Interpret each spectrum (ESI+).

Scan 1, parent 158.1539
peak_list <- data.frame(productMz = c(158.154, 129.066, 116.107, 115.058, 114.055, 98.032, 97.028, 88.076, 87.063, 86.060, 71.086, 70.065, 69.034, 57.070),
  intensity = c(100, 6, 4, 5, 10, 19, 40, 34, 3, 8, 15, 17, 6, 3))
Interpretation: C9H20NO+; most likely C9H19NO as [M+H]+. No structure assigned. RT = 236 s

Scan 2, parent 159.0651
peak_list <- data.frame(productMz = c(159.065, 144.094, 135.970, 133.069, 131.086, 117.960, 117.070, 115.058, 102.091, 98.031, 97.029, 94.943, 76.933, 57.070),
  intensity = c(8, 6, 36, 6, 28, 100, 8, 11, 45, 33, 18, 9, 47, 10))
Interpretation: Likely inorganic or metal-containing ion. This scan alone may not settle the call. RT = 284 s

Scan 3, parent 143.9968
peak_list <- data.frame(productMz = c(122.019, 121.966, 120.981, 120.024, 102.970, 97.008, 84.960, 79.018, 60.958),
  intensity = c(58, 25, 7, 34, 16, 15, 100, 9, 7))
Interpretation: Likely inorganic or metal-containing ion. This scan alone may not settle the call. RT = 248 s

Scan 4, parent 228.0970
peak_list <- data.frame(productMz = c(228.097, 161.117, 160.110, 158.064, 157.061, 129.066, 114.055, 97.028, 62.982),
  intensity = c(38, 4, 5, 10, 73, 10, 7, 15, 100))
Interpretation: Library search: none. No formula scored well. Fragments with one fitting formula: 157.061 C6H9N2O3+, 129.066 C5H9N2O2+, 97.028 C5H5O2+. RT = 268 s

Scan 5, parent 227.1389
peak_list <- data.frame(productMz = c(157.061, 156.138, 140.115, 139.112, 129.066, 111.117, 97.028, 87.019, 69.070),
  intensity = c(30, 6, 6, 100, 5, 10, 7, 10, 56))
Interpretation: [M+H]+ of C11H18N2O3; best candidate, uncertain: pentobarbital, CCCC(C)C1(CC)C(=O)NC(=O)NC1=O. Class: Diazines. RT = 254 s.
Structure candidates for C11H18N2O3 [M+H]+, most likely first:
- 66% pentobarbital, CCCC(C)C1(CC)C(=O)NC(=O)NC1=O
- 20% Amobarbital, CCC1(CCC(C)C)C(=O)N=C(O)NC1=O
- 14% not listed

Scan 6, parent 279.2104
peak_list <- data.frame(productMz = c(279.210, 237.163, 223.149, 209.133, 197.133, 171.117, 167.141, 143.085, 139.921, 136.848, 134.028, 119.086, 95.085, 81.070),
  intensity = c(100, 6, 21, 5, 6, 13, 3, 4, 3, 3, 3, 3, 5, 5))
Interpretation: Main product ions: 237.163 C18H21+, 223.149 C17H19+, 171.117 C13H15+. Best ion formula, uncertain: C21H27+. RT = 249 s

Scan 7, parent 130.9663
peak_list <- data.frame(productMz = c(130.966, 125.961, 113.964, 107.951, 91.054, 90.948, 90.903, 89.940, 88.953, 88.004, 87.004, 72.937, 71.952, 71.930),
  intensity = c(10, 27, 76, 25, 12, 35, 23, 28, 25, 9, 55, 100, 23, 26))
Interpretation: Likely inorganic or metal-containing ion. RT = 279 s

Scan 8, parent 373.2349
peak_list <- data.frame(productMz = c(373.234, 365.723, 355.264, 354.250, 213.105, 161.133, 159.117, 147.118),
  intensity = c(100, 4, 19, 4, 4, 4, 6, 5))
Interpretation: Best ion formula, uncertain: C21H34NaO4+. This scan alone may not settle the call. RT = 252 s

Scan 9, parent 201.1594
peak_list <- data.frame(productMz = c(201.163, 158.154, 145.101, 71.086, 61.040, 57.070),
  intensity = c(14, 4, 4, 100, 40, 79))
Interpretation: C10H21N2O2+; most likely C10H20N2O2 as [M+H]+. No structure assigned. RT = 272 s

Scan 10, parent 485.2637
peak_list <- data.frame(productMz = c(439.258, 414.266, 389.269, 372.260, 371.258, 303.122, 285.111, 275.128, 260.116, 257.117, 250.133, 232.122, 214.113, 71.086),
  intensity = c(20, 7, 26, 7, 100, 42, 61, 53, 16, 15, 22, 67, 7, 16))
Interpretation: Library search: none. No formula scored well. Losses from the precursor: CH2O2 to 439.258. Fragments with one fitting formula: 71.086 C5H11+. RT = 253 s

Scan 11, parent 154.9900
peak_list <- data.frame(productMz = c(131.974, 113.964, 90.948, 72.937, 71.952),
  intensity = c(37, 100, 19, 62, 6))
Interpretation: Likely inorganic or metal-containing ion. RT = 272 s

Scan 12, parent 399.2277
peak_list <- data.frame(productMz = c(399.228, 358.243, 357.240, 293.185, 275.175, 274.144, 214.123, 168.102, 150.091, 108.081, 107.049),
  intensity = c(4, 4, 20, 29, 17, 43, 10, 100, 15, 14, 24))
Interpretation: C23H31N2O4+; most likely C23H30N2O4 as [M+H]+. No structure assigned. RT = 275 s

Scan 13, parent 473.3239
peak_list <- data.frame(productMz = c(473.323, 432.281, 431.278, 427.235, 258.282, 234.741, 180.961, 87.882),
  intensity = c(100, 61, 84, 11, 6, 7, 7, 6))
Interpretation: Tentatively CC(C)OC(=O)CCC(C)C1CCC2C3C(O)CC4CC(O)CCC4(C)C3CC(O)C12C or a related isomer (C27H46O5, [M+Na]+). RT = 271 s.
Structure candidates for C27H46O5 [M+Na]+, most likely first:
- 21% CC(C)OC(=O)CCC(C)C1CCC2C3C(O)CC4CC(O)CCC4(C)C3CC(O)C12C
- 20% CC(C)OC(=O)CCC(C)C1CCC2C3C(O)C(O)C4CC(O)CCC4(C)C3CCC12C
- 4% CC(C)OC1CC2CC(O)CCC2(C)C2CC(O)C3(C)C(C(C)CCC(=O)O)CCC3C12
- 55% not listed

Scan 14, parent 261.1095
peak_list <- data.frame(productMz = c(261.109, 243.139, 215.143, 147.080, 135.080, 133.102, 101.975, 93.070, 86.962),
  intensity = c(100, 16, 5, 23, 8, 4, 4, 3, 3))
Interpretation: C13H18NaO4+; most likely C13H18O4 as [M+Na]+. No structure assigned. This scan alone may not settle the call. RT = 261 s

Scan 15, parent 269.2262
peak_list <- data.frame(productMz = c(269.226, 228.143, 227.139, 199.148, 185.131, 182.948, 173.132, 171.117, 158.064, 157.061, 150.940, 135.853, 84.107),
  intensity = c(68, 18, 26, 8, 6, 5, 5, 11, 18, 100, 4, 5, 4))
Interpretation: Best ion formula, uncertain: C20H29+. This scan alone may not settle the call. Some main peaks are unassigned, so the spectrum may be mixed. RT = 289 s

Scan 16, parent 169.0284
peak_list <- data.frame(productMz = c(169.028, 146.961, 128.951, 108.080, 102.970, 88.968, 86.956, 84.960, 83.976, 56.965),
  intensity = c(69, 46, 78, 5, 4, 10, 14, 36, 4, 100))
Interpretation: Likely inorganic or metal-containing ion. RT = 236 s

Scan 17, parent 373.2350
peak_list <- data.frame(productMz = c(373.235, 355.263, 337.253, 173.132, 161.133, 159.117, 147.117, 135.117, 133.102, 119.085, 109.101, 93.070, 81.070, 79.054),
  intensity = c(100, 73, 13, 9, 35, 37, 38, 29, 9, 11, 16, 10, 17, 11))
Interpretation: Best ion formula, uncertain: C21H34NaO4+. RT = 289 s.
Structure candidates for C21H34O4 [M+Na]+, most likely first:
- 38% Tetrahydrocorticosterone, CC12CC(O)C3C(CCC4CC(O)CCC43C)C1CCC2C(=O)CO
- 62% not listed

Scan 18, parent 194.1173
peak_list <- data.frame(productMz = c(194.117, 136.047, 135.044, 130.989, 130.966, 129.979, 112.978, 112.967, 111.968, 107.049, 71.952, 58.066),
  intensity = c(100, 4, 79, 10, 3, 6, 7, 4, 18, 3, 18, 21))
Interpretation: C11H16NO2+; most likely C11H16NO2 as [M]+. No structure assigned. RT = 291 s.
Structure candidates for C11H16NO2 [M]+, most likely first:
- 48% (4-carboxyphenyl)methyl-trimethylazanium, C[N+](C)(C)Cc1ccc(C(=O)O)cc1
- 3% (3-carboxyphenyl)methyl-trimethylazanium, C[N+](C)(C)Cc1cccc(C(=O)O)c1
- 49% not listed

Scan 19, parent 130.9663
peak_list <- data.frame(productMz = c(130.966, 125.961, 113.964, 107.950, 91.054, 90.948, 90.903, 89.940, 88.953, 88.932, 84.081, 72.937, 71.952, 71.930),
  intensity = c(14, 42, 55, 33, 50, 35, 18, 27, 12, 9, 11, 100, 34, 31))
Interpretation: Likely inorganic or metal-containing ion. RT = 249 s

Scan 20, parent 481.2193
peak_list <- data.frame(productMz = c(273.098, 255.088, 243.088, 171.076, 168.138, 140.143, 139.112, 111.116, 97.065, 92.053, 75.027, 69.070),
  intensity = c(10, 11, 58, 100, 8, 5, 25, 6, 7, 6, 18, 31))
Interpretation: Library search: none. No formula scored well. Fragments with one fitting formula: 171.076 C7H11N2O3+, 139.112 C9H15O+, 69.070 C5H9+. RT = 281 s

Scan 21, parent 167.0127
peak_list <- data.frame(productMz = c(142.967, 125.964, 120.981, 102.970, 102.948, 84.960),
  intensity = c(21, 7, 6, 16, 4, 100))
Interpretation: Likely inorganic or metal-containing ion. RT = 290 s

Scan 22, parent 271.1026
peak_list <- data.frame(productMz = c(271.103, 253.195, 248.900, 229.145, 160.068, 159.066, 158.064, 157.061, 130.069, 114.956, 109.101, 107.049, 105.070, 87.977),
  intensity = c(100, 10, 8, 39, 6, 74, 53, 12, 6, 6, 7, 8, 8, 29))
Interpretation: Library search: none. No formula scored well. Fragments with one fitting formula: 157.061 C6H9N2O3+. RT = 238 s

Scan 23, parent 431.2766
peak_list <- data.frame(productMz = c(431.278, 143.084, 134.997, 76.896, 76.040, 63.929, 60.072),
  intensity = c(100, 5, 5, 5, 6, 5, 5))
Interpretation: Ion formula C24H40NaO5+; adduct and structure open. This scan alone may not settle the call. RT = 284 s

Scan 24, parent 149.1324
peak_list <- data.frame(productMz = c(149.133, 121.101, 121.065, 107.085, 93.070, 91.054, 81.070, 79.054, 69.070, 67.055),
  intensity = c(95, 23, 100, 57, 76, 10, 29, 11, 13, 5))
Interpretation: Ion formula C11H17+; adduct and structure open. RT = 265 s

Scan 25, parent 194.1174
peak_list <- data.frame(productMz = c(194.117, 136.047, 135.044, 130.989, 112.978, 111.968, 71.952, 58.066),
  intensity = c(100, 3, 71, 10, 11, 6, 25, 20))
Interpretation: C11H16NO2+; most likely C11H16NO2 as [M]+. No structure assigned. RT = 247 s.
Structure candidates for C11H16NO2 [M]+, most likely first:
- 48% (4-carboxyphenyl)methyl-trimethylazanium, C[N+](C)(C)Cc1ccc(C(=O)O)cc1
- 3% (3-carboxyphenyl)methyl-trimethylazanium, C[N+](C)(C)Cc1cccc(C(=O)O)c1
- 49% not listed

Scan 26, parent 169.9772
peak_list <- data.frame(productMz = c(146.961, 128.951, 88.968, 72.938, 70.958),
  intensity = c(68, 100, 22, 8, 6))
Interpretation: Likely inorganic or metal-containing ion. RT = 278 s

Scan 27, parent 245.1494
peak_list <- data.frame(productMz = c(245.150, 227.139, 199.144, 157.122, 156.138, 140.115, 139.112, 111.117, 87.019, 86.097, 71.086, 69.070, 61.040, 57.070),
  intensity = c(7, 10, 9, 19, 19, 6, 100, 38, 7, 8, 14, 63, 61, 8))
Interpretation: [M+H]+ of C11H20N2O4; best candidate, uncertain: 2-(carbamoylcarbamoyl)-2-ethyl-3-methylhexanoic acid, CCCC(C)C(CC)(C(=O)O)C(=O)NC(N)=O. Class: Carboxylic acids and derivatives. RT = 250 s.
Structure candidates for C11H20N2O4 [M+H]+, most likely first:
- 67% 2-(carbamoylcarbamoyl)-2-ethyl-3-methylhexanoic acid, CCCC(C)C(CC)(C(=O)O)C(=O)NC(N)=O
- 33% not listed

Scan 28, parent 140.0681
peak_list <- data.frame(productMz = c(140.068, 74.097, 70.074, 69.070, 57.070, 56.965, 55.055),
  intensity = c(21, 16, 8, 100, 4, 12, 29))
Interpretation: Tentatively Amyl nitrite, CC(C)CCON=O or a related isomer (C5H11NO2, [M+Na]+). RT = 251 s.
Structure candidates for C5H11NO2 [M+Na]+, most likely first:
- 68% Amyl nitrite, CC(C)CCON=O
- 6% 1-nitropentane, CCCCC[N+](=O)[O-]
- 26% not listed

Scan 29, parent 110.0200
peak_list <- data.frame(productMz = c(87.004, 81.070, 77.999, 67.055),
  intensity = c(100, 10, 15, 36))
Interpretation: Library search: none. No formula scored well. RT = 264 s

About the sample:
Organism: Rattus norvegicus
Instrument: Q Exactive
Sample metadata: material: cecum; setting: site NY; extract: 50% MeOH; method: C18 reverse phase, positive mode, Q Exactive
Study: CMI - SEED - Cecum Metabolomics
Accession: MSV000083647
